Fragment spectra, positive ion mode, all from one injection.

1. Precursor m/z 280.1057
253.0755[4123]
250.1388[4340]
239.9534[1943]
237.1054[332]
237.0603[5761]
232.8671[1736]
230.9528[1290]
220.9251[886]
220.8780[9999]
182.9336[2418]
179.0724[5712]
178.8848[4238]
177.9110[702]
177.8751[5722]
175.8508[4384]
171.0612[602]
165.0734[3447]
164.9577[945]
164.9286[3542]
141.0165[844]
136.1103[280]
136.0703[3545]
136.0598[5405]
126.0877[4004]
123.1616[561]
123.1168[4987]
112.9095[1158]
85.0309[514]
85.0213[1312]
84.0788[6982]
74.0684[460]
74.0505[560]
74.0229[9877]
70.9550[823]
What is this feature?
Low-mass fragments fit 74.0229 C2H4NO2+. Formula: undetermined. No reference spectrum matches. RT 506 s.

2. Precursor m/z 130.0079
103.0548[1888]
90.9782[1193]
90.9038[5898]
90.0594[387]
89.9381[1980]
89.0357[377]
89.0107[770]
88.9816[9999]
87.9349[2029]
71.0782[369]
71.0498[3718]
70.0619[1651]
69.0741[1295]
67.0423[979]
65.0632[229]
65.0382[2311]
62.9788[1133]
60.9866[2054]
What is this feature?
Low-mass fragments fit 65.0382 C5H5+. Formula: undetermined. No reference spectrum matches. RT 434 s.

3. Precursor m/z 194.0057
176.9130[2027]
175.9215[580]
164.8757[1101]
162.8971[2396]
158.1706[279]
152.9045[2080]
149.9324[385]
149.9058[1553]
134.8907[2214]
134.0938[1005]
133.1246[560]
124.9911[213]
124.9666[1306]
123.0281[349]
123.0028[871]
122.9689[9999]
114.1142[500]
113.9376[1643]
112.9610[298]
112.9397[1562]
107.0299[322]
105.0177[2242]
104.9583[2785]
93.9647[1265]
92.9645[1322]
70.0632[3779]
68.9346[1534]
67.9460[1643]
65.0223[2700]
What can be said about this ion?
Reads as inorganic or metal-containing ion. Estimated probability 0.65. RT 418 s.

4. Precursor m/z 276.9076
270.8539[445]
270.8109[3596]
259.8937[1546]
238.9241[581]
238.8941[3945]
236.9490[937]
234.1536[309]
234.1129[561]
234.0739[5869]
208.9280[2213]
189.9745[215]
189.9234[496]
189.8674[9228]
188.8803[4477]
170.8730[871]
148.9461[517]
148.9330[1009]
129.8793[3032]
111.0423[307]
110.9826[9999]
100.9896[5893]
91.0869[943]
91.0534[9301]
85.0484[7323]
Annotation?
Reads as inorganic or metal-containing ion. Estimated probability 0.65. RT 402 s.

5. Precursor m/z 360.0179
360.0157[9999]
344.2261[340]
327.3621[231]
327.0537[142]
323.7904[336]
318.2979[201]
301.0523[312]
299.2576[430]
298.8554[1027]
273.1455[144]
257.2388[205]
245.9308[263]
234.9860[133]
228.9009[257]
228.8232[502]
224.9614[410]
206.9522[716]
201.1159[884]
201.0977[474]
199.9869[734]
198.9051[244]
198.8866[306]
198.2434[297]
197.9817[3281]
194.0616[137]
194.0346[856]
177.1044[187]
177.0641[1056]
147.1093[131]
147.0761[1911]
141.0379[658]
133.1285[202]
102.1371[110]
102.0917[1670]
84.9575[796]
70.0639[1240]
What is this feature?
Low-mass fragments fit 147.0761 C5H11N2O3+, 102.0917 C5H12NO+. Formula: undetermined. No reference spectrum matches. RT 494 s.

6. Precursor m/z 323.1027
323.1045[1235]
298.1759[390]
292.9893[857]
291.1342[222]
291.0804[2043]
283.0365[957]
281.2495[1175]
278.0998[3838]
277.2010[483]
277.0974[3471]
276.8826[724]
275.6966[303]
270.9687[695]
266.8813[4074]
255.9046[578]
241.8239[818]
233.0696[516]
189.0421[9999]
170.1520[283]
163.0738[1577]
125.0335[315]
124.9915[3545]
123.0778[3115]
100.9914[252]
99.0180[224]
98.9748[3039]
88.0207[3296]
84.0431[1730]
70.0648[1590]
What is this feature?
Mass differences fit CH2O2 to 277.0974. Low-mass fragments fit 70.0648 C4H8N+. Commonly read as 70.0648 (proline immonium), though other structures fit. Formula: undetermined. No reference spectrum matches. RT 524 s.

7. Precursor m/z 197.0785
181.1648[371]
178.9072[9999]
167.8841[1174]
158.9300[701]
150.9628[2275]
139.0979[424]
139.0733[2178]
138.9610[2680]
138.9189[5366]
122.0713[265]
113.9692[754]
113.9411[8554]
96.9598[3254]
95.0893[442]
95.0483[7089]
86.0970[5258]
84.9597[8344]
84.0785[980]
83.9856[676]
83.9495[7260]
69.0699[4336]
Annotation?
Low-mass fragments fit 69.0699 C5H9+. Formula: undetermined. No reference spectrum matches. RT 410 s.

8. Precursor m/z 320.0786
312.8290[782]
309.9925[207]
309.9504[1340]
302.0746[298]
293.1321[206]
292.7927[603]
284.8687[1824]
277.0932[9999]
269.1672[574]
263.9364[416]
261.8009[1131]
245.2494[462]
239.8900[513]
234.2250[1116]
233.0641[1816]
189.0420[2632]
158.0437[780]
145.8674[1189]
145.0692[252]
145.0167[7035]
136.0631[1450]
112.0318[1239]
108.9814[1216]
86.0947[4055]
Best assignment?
Ion formula probably C11H15N5NaO3S+. This ion alone may not settle the call. Some main peaks are unassigned, so the spectrum may be mixed. RT 492 s.

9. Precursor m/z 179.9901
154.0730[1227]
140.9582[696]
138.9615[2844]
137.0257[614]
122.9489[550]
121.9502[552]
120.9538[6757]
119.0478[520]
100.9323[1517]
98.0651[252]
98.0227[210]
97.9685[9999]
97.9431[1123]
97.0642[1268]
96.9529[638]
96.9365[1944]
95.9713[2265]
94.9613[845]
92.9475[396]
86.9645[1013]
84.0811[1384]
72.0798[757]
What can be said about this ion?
Reads as inorganic or metal-containing ion. Estimated probability 0.80. RT 527 s.

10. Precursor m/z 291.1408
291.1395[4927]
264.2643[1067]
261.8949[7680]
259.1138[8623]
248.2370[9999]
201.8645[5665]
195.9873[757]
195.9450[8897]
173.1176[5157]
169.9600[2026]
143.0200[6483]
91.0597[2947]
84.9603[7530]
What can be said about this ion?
Mass differences fit CH4O to 259.1138. Formula: undetermined. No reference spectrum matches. RT 478 s.

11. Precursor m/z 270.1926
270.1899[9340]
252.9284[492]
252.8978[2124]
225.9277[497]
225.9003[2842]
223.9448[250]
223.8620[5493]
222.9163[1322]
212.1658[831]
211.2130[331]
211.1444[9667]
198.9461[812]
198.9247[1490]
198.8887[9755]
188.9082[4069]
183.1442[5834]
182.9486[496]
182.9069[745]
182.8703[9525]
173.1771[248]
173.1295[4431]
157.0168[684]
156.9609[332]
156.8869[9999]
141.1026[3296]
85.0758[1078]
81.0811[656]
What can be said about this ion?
Low-mass fragments fit 141.1026 C7H13N2O+, 85.0758 C4H9N2+. Formula: undetermined. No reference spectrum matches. RT 432 s.

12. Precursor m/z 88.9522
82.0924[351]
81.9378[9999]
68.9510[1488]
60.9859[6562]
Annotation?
Reads as inorganic or metal-containing ion. Estimated probability 0.65. RT 478 s.

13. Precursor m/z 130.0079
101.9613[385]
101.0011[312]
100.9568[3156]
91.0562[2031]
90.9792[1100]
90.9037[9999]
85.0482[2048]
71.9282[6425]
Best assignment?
Reads as inorganic or metal-containing ion. Estimated probability 0.65. RT 464 s.

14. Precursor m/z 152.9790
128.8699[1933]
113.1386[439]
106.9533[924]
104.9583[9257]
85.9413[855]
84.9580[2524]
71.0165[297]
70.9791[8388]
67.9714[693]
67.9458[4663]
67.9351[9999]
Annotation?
Reads as inorganic or metal-containing ion. Estimated probability 0.65. RT 456 s.

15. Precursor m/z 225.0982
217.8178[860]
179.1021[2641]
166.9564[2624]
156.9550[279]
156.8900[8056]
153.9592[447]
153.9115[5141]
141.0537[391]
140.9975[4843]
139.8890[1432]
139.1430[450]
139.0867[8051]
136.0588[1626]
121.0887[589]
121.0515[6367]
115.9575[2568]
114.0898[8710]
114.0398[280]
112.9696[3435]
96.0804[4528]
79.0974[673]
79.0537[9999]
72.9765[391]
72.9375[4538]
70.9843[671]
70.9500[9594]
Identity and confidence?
Low-mass fragments fit 139.0867 C7H11N2O+, 96.0804 C6H10N+, 79.0537 C6H7+. Formula: undetermined. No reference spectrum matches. RT 424 s.

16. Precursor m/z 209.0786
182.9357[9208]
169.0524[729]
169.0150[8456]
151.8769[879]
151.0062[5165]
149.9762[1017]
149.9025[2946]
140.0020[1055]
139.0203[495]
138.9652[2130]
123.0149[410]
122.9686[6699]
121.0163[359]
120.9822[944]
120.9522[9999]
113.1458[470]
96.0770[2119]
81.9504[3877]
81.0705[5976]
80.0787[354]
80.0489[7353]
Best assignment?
Low-mass fragments fit 81.0705 C6H9+, 80.0489 C5H6N+. Formula: undetermined. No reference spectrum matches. RT 421 s.

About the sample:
Species: Homo sapiens
Mass spectrometer: 6540 Q-TOF LC/MS
Preparation in this study: Intracellular metabolites extracted with cold acetonitrile/water and methanol:ACN:water; HSS T3 C18 reversed-phase UPLC, Agilent 6540 Q-TOF, positive mode, data-dependent MS/MS.
Time: 16 h
Treatment: IL-12/IL-18 plus anti-CD3/CD28
Material: MAIT cells (CD161+ TCR Va7.2+), intracellular extract
Dataset: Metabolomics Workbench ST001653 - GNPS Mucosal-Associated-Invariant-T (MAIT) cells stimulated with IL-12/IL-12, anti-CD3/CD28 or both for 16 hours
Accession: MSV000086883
